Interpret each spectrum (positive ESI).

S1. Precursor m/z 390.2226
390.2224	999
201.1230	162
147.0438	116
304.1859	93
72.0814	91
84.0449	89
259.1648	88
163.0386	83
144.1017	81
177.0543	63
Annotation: Tentative composition C17H32N3O7+. Confidence 0.59. Energy setting: 27.5.
Assigned peaks: 72.0814: C4H10N+; 84.0449: C4H6NO+; 144.1017: C7H14NO2+; 147.0438: C9H7O2+; 163.0386: C9H7O3+; 177.0543: C10H9O3+; 201.1230: C9H17N2O3+; 259.1648: C12H23N2O4+; 304.1859: C13H26N3O5+; 390.2224: precursor
Ranked candidates for C17H31N3O7 [M+H]+: CC(=O)N(OC(=O)C(N)C(C)C)C(C(=O)NC(CC(C)C)C(=O)O)C(C)O 0.10; CC(=O)N(OC(=O)C(N)CC(C)C)C(C(=O)NC(C(=O)O)C(C)C)C(C)O 0.05; CC(O)C(=O)NC(C(=O)NC(C(=O)NC(C(=O)O)C(C)C)C(C)O)C(C)C (in silico) 0.04; none of these 0.81

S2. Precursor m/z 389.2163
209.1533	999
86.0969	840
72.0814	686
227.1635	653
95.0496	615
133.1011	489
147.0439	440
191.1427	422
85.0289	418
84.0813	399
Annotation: Precursor loses C6H10O5 to 227.1635, C6H12O6 to 209.1533. Small ions: 133.1011 C10H13+, 95.0496 C6H7O+, 86.0969 C5H12N+, 85.0289 C4H5O2+, 84.0813 C5H10N+, 72.0814 C4H10N+. Commonly read as 86.0969 (leucine or isoleucine immonium), 84.0813 (lysine or pipecolate immonium), though other structures fit. Energy setting: 27.5.

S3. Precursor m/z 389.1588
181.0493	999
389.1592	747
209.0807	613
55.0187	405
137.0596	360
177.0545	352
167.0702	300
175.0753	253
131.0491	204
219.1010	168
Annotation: Ion C21H25O7+, likely [M+H]+ of C21H24O7; structure open. Confidence 0.75. Energy setting: 27.5.
Assigned peaks: 55.0187: C3H3O+; 131.0491: C9H7O+; 137.0596: C8H9O2+; 167.0702: C9H11O3+; 175.0753: C11H11O2+; 177.0545: C10H9O3+; 181.0493: C9H9O4+; 209.0807: C11H13O4+; 219.1010: C13H15O3+; 389.1592: precursor
Ranked candidates for C21H24O7 [M+H]+: Medioresil, COc1cc(C2OCC3C(c4cc(OC)c(O)c(OC)c4)OCC23)ccc1O 0.12; COc1cc(CC2COCC2C(=O)c2cc(OC)c(O)c(OC)c2)ccc1O (in silico) 0.11; none of these 0.77

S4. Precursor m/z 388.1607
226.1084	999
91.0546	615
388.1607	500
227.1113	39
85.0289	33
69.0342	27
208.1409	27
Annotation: Ion C18H22N5O5+, likely [M+H]+ of C18H21N5O5; structure open. Confidence 0.99. Energy setting: 27.5.
Assigned peaks: 91.0546: C7H7+; 226.1084: C12H12N5+; 388.1607: precursor
Ranked candidates for C18H21N5O5 [M+H]+: 6-Benzylaminopurine 9-(beta-glucoside), OCC1OC(n2cnc3c(NCc4ccccc4)ncnc32)C(O)C(O)C1O 0.30; Benzyladenine 7-O-glucoside, OCC1OC(n2cnc3ncnc(NCc4ccccc4)c32)C(O)C(O)C1O 0.09; none of these 0.61

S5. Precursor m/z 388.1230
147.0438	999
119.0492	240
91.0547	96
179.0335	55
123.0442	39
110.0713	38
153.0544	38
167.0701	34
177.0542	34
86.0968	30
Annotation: Ion C16H22NO10+, likely [M+NH4]+ of C16H18O10; structure open. Confidence 0.82. Energy setting: 27.5.
Assigned peaks: 91.0547: C7H7+; 119.0492: C8H7O+; 147.0438: C9H7O2+; 179.0335: C9H7O4+

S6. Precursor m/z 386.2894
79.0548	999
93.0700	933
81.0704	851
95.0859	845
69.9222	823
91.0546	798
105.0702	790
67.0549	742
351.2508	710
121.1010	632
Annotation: A weak lead: MG 18:3;O, C21H36O5, [M+NH4]+. Confidence 0.55. Energy setting: 27.5.
Assigned peaks: 67.0549: C5H7+; 79.0548: C6H7+; 81.0704: C6H9+; 91.0546: C7H7+; 93.0700: C7H9+; 95.0859: C7H11+; 105.0702: C8H9+; 121.1010: C9H13+

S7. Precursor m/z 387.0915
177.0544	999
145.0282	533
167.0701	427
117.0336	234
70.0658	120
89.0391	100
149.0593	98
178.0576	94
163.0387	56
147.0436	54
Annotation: Small ions: 89.0391 C7H5+, 70.0658 C4H8N+. Energy setting: 27.5.

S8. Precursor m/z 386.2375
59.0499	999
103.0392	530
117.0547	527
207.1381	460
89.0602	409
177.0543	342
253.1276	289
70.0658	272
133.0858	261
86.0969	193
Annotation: Tentative composition C16H36NO9+. Confidence 0.59. Energy setting: 27.5.
Assigned peaks: 59.0499: C3H7O+; 70.0658: C4H8N+; 86.0969: C5H12N+; 89.0602: C4H9O2+; 103.0392: C4H7O3+; 117.0547: C5H9O3+; 133.0858: C6H13O3+; 177.0543: C10H9O3+; 207.1381: C13H19O2+; 253.1276: C10H21O7+
Ranked candidates for C16H32O9 [M+NH4]+: COCCOCCOCCOCCOCCOCCOCCC(=O)O 0.20; none of these 0.80

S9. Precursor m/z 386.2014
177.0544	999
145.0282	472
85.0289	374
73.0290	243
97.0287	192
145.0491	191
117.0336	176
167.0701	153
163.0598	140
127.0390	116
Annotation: Tentative composition C15H32NO10+. Confidence 0.81. Energy setting: 27.5.
Assigned peaks: 73.0290: C3H5O2+; 85.0289: C4H5O2+; 97.0287: C5H5O2+; 117.0336: C8H5O+; 127.0390: C6H7O3+; 145.0282: C9H5O2+; 145.0491: C6H9O4+; 163.0598: C6H11O5+; 167.0701: C9H11O3+; 177.0544: C10H9O3+

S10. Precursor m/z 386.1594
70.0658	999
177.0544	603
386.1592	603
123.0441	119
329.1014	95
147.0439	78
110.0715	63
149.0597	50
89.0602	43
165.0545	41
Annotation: Tentative formulas, best first: C21H24NO6+ 0.90. If C21H24NO6+: peaks explained: 329.1014 C18H17O6+, 177.0544 C10H9O3+, 165.0545 C9H9O3+, 149.0597 C9H9O2+, 147.0439 C9H7O2+, 123.0441 C7H7O2+, 70.0658 C4H8N+. Energy setting: 27.5.

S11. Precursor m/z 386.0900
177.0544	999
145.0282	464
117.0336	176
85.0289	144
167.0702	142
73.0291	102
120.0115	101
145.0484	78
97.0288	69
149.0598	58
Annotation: Tentative formulas, best first: C16H20NO8S+ 0.88. If C16H20NO8S+: peaks explained: 177.0544 C10H9O3+, 167.0702 C9H11O3+, 149.0598 C9H9O2+, 145.0282 C9H5O2+, 120.0115 C3H6NO2S+, 117.0336 C8H5O+, 97.0288 C5H5O2+, 85.0289 C4H5O2+, 73.0291 C3H5O2+. Energy setting: 27.5.

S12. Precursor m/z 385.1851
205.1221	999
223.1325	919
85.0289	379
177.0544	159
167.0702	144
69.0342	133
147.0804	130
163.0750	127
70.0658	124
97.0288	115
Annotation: Precursor loses C6H10O5 to 223.1325, C6H12O6 to 205.1221. Small ions: 97.0288 C5H5O2+, 85.0289 C4H5O2+, 70.0658 C4H8N+. Energy setting: 27.5.

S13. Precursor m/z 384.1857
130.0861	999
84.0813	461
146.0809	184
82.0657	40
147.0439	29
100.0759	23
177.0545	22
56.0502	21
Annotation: Tentative formulas, best first: C15H30NO10+ 0.89. Small ions: 146.0809 C6H12NO3+, 130.0861 C6H12NO2+, 84.0813 C5H10N+. Commonly read as 84.0813 (lysine or pipecolate immonium), though other structures fit. Energy setting: 27.5.

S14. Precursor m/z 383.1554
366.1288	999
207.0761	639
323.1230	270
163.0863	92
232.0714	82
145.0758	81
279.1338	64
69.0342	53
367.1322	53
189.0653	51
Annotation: Ion C16H23N4O7+, likely [M+NH4]+ of C16H19N3O7; structure open. Confidence 0.84. Energy setting: 27.5.
Assigned peaks: 69.0342: C4H5O+; 145.0758: C9H9N2+; 163.0863: C9H11N2O+; 189.0653: C10H9N2O2+; 207.0761: C10H11N2O3+; 232.0714: C11H10N3O3+; 279.1338: C14H19N2O4+; 323.1230: C15H19N2O6+; 366.1288: C16H20N3O7+

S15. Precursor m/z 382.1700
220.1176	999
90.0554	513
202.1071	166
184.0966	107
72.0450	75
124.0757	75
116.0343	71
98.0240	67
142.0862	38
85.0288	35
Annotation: Tentatively CC(C)(COC1OC(CO)C(O)C(O)C1O)C(O)C(=O)NCCC(=O)O or a related isomer (C15H27NO10, [M+H]+). Likely class: Fatty Acyls. Confidence 0.68. Energy setting: 27.5.
Assigned peaks: 72.0450: C3H6NO+; 90.0554: C3H8NO2+; 98.0240: C4H4NO2+; 116.0343: C4H6NO3+; 124.0757: C7H10NO+; 184.0966: C9H14NO3+; 202.1071: C9H16NO4+; 220.1176: C9H18NO5+
Ranked candidates for C15H27NO10 [M+H]+: CC(C)(COC1OC(CO)C(O)C(O)C1O)C(O)C(=O)NCCC(=O)O 0.23; none of these 0.77

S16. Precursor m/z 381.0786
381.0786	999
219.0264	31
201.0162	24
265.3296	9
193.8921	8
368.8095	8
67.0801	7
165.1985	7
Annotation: Tentative composition C15H18NaO10+. Confidence 0.82. Energy setting: 27.5.
Assigned peaks: 201.0162: C9H6NaO4+; 219.0264: C9H8NaO5+; 381.0786: precursor

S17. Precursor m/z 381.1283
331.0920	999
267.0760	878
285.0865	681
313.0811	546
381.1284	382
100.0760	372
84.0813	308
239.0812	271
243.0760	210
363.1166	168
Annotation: Ion C17H21N2O8+, likely [M+H]+ of C17H20N2O8; structure open. Confidence 0.84. Energy setting: 27.5.
Assigned peaks: 84.0813: C5H10N+; 100.0760: C5H10NO+; 239.0812: C14H11N2O2+; 243.0760: C13H11N2O3+; 267.0760: C15H11N2O3+; 285.0865: C15H13N2O4+; 313.0811: C16H13N2O5+; 331.0920: C16H15N2O6+; 381.1284: precursor

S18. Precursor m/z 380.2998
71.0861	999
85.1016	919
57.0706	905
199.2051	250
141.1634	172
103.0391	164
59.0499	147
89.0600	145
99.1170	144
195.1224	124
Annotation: Ion C19H42NO6+, likely [M+NH4]+ of C19H38O6; structure open. Confidence 0.75. Energy setting: 27.5.
Assigned peaks: 57.0706: C4H9+; 59.0499: C3H7O+; 71.0861: C5H11+; 85.1016: C6H13+; 89.0600: C4H9O2+; 99.1170: C7H15+; 103.0391: C4H7O3+; 141.1634: C10H21+; 195.1224: C8H19O5+; 199.2051: C13H27O+

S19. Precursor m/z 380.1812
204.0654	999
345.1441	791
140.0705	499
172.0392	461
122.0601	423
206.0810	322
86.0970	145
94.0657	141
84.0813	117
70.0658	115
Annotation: Ion C18H26N3O6+, likely [M+H]+ of C18H25N3O6; structure open. Confidence 0.82. Energy setting: 27.5.
Assigned peaks: 70.0658: C4H8N+; 84.0813: C5H10N+; 86.0970: C5H12N+; 94.0657: C6H8N+; 122.0601: C7H8NO+; 140.0705: C7H10NO2+; 172.0392: C10H6NO2+; 204.0654: C11H10NO3+; 206.0810: C11H12NO3+; 345.1441: C18H21N2O5+
Ranked candidates for C18H25N3O6 [M+H]+: Cathestatin C, NCCCCCNC(=O)C(Cc1ccc(O)cc1)NC(=O)C1OC1C(=O)O 0.21; none of these 0.79

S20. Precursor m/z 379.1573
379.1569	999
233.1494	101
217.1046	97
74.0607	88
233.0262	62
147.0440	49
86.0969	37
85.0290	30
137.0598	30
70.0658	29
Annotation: Precursor loses C6H10O5 to 217.1046. Small ions: 86.0969 C5H12N+, 85.0290 C4H5O2+, 74.0607 C3H8NO+, 70.0658 C4H8N+. Commonly read as 86.0969 (leucine or isoleucine immonium), 70.0658 (proline immonium), though other structures fit. Energy setting: 27.5.

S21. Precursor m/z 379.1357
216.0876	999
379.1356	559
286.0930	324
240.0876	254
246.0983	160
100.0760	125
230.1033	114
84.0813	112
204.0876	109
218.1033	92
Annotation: Ion C15H19N6O6+, likely [M+H]+ of C15H18N6O6; structure open. Confidence 0.89. Energy setting: 27.5.
Assigned peaks: 84.0813: C5H10N+; 100.0760: C5H10NO+; 286.0930: C13H12N5O3+; 379.1356: precursor
Ranked candidates for C15H18N6O6 [M+H]+: COC(=O)NC(C(=O)O)C(O)Cc1c(C)nc2n(C)c3nc[nH]c3c(=O)n12 (in silico) 0.22; none of these 0.78

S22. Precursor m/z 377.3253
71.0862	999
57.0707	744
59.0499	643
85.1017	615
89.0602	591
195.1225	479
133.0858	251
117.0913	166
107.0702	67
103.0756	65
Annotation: Tentatively 2-[2-[2-(2-tridecoxyethoxy)ethoxy]ethoxy]ethanol, CCCCCCCCCCCCCOCCOCCOCCOCCO or a related isomer (C21H44O5, [M+H]+). Confidence 0.51. Energy setting: 27.5.
Assigned peaks: 57.0707: C4H9+; 59.0499: C3H7O+; 71.0862: C5H11+; 85.1017: C6H13+; 103.0756: C5H11O2+; 107.0702: C4H11O3+; 117.0913: C6H13O2+; 195.1225: C8H19O5+
Ranked candidates for C21H44O5 [M+H]+: 2-[2-[2-(2-tridecoxyethoxy)ethoxy]ethoxy]ethanol, CCCCCCCCCCCCCOCCOCCOCCOCCO 0.35; none of these 0.65

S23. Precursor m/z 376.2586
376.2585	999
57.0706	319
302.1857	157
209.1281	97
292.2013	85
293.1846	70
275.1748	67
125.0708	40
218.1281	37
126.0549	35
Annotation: Likely CC(C)(C)C(=O)Nc1cc(NC(=O)C(C)(C)C)cc(NC(=O)C(C)(C)C)c1 (C21H33N3O3, [M+H]+). Confidence 0.75. Energy setting: 27.5.
Assigned peaks: 57.0706: C4H9+ from *C(C)(C)C; 125.0708: C6H9N2O+; 126.0549: C6H8NO2+; 209.1281: C11H17N2O2+; 218.1281: C12H16N3O+; 275.1748: C16H23N2O2+ from *c1cc(NC(=O)C(C)(C)C)cc(NC(=O)C(C)(C)C)c1; 292.2013: C16H26N3O2+ from *Nc1cc(NC(=O)C(C)(C)C)cc(NC(=O)C(C)(C)C)c1; 302.1857: C17H24N3O2+; 376.2585: precursor
Ranked candidates for C21H33N3O3 [M+H]+: CC(C)(C)C(=O)Nc1cc(NC(=O)C(C)(C)C)cc(NC(=O)C(C)(C)C)c1 0.75; none of these 0.25

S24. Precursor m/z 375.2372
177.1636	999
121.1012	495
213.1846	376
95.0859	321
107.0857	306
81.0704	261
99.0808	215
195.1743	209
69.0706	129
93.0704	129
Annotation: Tentatively Tsangane L 3-glucoside, CC1=C(CCC(C)O)C(C)(C)CC(OC2OC(CO)C(O)C(O)C2O)C1 or a related isomer (C19H34O7, [M+H]+). Likely class: Prenol lipids. Confidence 0.62. Energy setting: 27.5.
Assigned peaks: 69.0706: C5H9+; 81.0704: C6H9+; 93.0704: C7H9+; 95.0859: C7H11+; 99.0808: C6H11O+; 107.0857: C8H11+; 121.1012: C9H13+; 177.1636: C13H21+; 195.1743: C13H23O+; 213.1846: C13H25O2+
Ranked candidates for C19H34O7 [M+H]+: Tsangane L 3-glucoside, CC1=C(CCC(C)O)C(C)(C)CC(OC2OC(CO)C(O)C(O)C2O)C1 0.32; CC1=C(CCC(C)OC2OC(CO)C(O)C(O)C2O)C(C)(C)CC(O)C1 0.12; none of these 0.56

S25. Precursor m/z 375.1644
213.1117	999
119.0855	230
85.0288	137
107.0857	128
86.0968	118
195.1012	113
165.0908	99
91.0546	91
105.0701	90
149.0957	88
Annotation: Precursor loses C6H10O5 to 213.1117, C6H12O6 to 195.1012. Small ions: 119.0855 C9H11+, 107.0857 C8H11+, 105.0701 C8H9+, 91.0546 C7H7+, 86.0968 C5H12N+, 85.0288 C4H5O2+. Energy setting: 27.5.

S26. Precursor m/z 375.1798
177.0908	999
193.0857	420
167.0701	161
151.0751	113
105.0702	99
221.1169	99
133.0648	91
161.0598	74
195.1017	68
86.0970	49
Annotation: Ion C21H27O6+, likely [M+H]+ of C21H26O6; structure open. Confidence 0.78. Energy setting: 27.5.
Assigned peaks: 105.0702: C8H9+; 133.0648: C9H9O+; 151.0751: C9H11O2+; 161.0598: C10H9O2+; 167.0701: C9H11O3+; 177.0908: C11H13O2+; 193.0857: C11H13O3+; 195.1017: C11H15O3+; 221.1169: C13H17O3+
Ranked candidates for C21H26O6 [M+H]+: Hexahydrocurcumin, COc1cc(CCC(=O)CC(O)CCc2ccc(O)c(OC)c2)ccc1O 0.05; CC=Cc1cc(OC)c(O)c(C(CO)Cc2cc(OC)c(O)c(OC)c2)c1 0.04; COc1cc(C2Oc3c(OC)cc(CCCO)cc3C2C)cc(OC)c1O (in silico) 0.04; none of these 0.87

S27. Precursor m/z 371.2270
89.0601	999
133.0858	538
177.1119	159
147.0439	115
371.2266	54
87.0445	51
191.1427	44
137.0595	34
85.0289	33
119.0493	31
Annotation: Likely Octaethylene glycol, OCCOCCOCCOCCOCCOCCOCCOCCO (C16H34O9, [M+H]+). Confidence 0.89. Energy setting: 27.5.
Assigned peaks: 87.0445: C4H7O2+; 89.0601: C4H9O2+ from *CCOCCO; 133.0858: C6H13O3+ from *CCOCCOCCO; 147.0439: C9H7O2+; 177.1119: C8H17O4+ from *CCOCCOCCOCCO; 191.1427: C13H19O+; 371.2266: precursor
Ranked candidates for C16H34O9 [M+H]+: Octaethylene glycol, OCCOCCOCCOCCOCCOCCOCCOCCO 0.89; none of these 0.11

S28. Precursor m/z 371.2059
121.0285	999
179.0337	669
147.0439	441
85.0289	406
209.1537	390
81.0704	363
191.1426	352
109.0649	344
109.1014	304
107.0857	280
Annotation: Precursor loses C6H10O5 to 209.1537, C6H12O6 to 191.1426. Small ions: 109.1014 C8H13+, 109.0649 C7H9O+, 107.0857 C8H11+, 85.0289 C4H5O2+, 81.0704 C6H9+. Energy setting: 27.5.

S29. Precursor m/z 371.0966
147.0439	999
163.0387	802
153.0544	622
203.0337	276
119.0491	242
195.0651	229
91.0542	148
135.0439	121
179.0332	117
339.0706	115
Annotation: Precursor loses CH4O to 339.0706, C6H8O6 to 195.0651. Small ions: 91.0542 C7H7+. Energy setting: 27.5.

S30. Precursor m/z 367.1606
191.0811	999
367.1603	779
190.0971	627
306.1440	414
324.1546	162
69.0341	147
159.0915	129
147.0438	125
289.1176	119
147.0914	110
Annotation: Ion C16H23N4O6+, likely [M+H]+ of C16H22N4O6; structure open. Confidence 0.74. Energy setting: 27.5.
Assigned peaks: 69.0341: C4H5O+; 147.0438: C9H7O2+; 147.0914: C9H11N2+; 159.0915: C10H11N2+; 190.0971: C10H12N3O+; 191.0811: C10H11N2O2+; 289.1176: C15H17N2O4+; 306.1440: C15H20N3O4+; 324.1546: C15H22N3O5+; 367.1603: precursor

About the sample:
Study organism: Pithecellobium dulce
Instrument: Q Exactive
Title: Reference metabolome of Pithecellobium dulce, several tissues, redundant spectra removed
